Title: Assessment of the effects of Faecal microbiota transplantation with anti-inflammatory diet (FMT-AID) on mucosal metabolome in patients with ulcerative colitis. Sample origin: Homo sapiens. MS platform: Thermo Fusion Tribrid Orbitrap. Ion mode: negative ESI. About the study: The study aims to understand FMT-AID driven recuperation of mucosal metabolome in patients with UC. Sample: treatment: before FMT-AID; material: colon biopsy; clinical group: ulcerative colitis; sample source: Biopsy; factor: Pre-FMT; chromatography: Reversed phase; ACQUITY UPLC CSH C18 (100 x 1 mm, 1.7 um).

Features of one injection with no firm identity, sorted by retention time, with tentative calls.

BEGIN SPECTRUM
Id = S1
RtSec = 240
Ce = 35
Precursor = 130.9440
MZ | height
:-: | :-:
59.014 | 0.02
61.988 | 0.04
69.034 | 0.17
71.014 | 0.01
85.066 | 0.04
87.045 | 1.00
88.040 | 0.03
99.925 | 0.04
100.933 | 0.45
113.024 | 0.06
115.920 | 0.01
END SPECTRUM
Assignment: Reads as inorganic or metal-containing ion. This scan alone may not settle the call. The spectrum may be mixed.

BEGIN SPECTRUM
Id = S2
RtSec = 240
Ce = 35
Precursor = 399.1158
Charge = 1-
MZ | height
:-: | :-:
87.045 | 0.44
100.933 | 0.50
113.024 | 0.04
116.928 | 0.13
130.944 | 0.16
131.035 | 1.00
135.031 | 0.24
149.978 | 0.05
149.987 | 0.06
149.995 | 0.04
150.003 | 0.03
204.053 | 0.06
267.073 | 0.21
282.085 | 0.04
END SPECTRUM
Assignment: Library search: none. No confident formula. Precursor loses C5H8O4 to 267.073.

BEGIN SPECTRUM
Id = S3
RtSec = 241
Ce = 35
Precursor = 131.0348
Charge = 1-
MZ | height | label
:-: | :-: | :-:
59.014 | 0.03 | 
69.034 | 0.16 | C4H5O- loss of CH2O3
83.931 | 0.02 | 
85.066 | 0.03 | 
87.045 | 1.00 | C4H7O2- loss of CO2
99.925 | 0.04 | 
100.933 | 0.51 | 
113.024 | 0.04 | C5H5O3- loss of H2O
115.920 | 0.01 | 
131.035 | 0.18 | C5H7O4- precursor
END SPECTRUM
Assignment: [M-H]- of C5H8O4; best candidate, uncertain: Glutaric acid, O=C(O)CCCC(=O)O.
Possible structures for C5H8O4 [M-H]- (probability): Glutaric acid, O=C(O)CCCC(=O)O (58%); other (42%)

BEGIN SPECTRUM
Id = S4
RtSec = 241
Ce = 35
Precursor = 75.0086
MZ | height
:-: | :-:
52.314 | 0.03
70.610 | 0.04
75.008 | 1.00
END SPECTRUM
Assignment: The ion is C2H3O3-. This scan alone may not settle the call.

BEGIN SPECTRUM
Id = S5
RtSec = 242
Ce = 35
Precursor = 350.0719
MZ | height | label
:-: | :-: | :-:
59.013 | 0.02 | 
87.008 | 1.00 | C3H3O3-
98.061 | 0.15 | C5H8NO-
100.040 | 0.02 | 
101.954 | 0.01 | 
106.872 | 0.01 | 
107.036 | 0.02 | 
133.015 | 0.07 | 
150.042 | 0.49 | C5H4N5O-
170.045 | 0.13 | 
191.871 | 0.01 | 
282.084 | 0.23 | C10H12N5O5- loss of CHNaO2
350.071 | 0.01 | C11H13N5NaO7- precursor
END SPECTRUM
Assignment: [M-H+HCOONa]- of C10H13N5O5; best candidate, uncertain: Guanosine, Nc1nc2c(ncn2C2OC(CO)C(O)C2O)c(=O)[nH]1. Another ion of the same compound would help confirm this. The spectrum may be mixed.

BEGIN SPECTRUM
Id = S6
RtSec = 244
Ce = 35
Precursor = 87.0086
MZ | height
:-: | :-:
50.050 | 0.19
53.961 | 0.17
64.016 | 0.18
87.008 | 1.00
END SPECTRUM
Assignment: Tentative composition C3H3O3-. Possibly formed in the source.

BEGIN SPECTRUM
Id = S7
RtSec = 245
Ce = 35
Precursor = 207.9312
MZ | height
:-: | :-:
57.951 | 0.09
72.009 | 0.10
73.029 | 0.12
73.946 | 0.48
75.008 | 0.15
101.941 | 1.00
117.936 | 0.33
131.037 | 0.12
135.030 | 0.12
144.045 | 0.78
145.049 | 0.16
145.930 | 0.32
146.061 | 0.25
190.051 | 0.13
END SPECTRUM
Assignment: Probably not a sample metabolite as such: iron adduct ion, FeC3H4O7-.

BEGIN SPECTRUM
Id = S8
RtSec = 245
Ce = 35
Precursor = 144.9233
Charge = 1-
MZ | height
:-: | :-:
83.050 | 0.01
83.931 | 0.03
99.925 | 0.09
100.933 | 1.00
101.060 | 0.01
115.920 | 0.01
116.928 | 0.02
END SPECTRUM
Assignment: Reads as inorganic or metal-containing ion.

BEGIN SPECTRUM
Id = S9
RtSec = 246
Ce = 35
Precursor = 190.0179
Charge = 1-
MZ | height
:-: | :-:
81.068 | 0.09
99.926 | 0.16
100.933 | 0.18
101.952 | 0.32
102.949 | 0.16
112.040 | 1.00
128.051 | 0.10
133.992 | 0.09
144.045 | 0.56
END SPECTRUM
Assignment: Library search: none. No confident formula.

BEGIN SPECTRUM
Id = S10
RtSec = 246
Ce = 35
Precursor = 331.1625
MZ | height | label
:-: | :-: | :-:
61.988 | 0.12 | 
73.040 | 0.21 | C2H5N2O-
96.009 | 0.66 | C4H2NO2-
98.025 | 0.28 | C4H4NO2-
116.071 | 1.00 | C5H10NO2-
149.976 | 0.15 | 
149.984 | 0.20 | 
149.993 | 0.17 | 
150.001 | 0.18 | 
150.009 | 0.14 | 
170.057 | 0.37 | C6H8N3O3-
213.088 | 0.12 | C9H13N2O4-
214.083 | 0.34 | C8H12N3O4-
331.162 | 0.31 | C13H23N4O6- precursor
END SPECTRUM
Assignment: The ion is C13H23N4O6-. This scan alone may not settle the call.

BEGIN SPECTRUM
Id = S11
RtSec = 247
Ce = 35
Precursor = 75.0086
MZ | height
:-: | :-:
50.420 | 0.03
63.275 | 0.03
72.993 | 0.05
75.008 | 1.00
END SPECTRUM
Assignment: The ion is C2H3O3-. This scan alone may not settle the call.

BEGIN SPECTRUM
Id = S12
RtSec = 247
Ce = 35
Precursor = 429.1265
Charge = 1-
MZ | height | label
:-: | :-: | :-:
78.959 | 0.01 | 
92.025 | 0.05 | C4H2N3-
135.031 | 1.00 | C5H3N4O-
238.910 | 0.01 | 
429.126 | 0.06 | C16H21N4O10- precursor
END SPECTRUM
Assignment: Tentatively O=c1[nH]cnc2c1ncn2C1OC(CO)C(OC2OC(CO)C(O)C(O)C2O)C1O or a related isomer (C16H22N4O10, [M-H]-). Likely class: Purine nucleosides.
Possible structures for C16H22N4O10 [M-H]- (probability): O=c1[nH]cnc2c1ncn2C1OC(CO)C(OC2OC(CO)C(O)C(O)C2O)C1O (14%); other (86%)

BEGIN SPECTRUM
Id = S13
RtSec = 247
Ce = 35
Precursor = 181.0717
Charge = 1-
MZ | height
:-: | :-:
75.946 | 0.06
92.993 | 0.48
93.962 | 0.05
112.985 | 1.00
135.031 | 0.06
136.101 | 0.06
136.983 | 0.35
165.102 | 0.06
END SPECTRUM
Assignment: Tentative composition C6H13O6-. Some main peaks are unassigned, so the spectrum may be mixed.

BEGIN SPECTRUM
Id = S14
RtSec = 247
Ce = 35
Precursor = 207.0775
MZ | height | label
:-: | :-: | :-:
59.013 | 0.11 | C2H3O2- acetate or sugar cross-ring ion
73.029 | 0.17 | C3H5O2-
73.946 | 0.10 | 
75.008 | 0.28 | C2H3O3-
101.941 | 0.26 | 
117.936 | 0.09 | 
118.066 | 0.13 | C8H8N- loss of C2H3NO3
128.050 | 0.13 | C9H6N- loss of CH5NO3
131.038 | 0.12 | C8H5NO-•
135.030 | 0.35 | 
144.045 | 1.00 | C9H6NO- loss of CH5NO2
146.061 | 0.27 | C9H8NO- loss of CH3NO2
161.045 | 0.12 | 
190.051 | 0.18 | C10H8NO3- loss of NH3
END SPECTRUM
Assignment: [M-H]- of C10H12N2O3, probably Kynurenine, Nc1ccccc1C(=O)CC(N)C(=O)O.
Possible structures for C10H12N2O3 [M-H]- (probability): Kynurenine, Nc1ccccc1C(=O)CC(N)C(=O)O (88%); other (12%)

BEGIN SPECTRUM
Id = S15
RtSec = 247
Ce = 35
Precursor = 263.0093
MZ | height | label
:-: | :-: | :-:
62.964 | 0.50 | 
78.959 | 0.11 | O3P-
80.974 | 0.56 | H2O3P-
104.929 | 0.14 | 
148.919 | 0.07 | 
149.965 | 0.06 | 
149.973 | 0.11 | 
149.980 | 0.10 | 
149.988 | 0.10 | 
149.996 | 0.07 | 
150.012 | 0.07 | 
199.037 | 1.00 | 
244.999 | 0.11 | C5H11O7P2- loss of H2O
263.009 | 0.12 | C5H13O8P2- precursor
END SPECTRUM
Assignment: Tentative composition C5H13O8P2-.
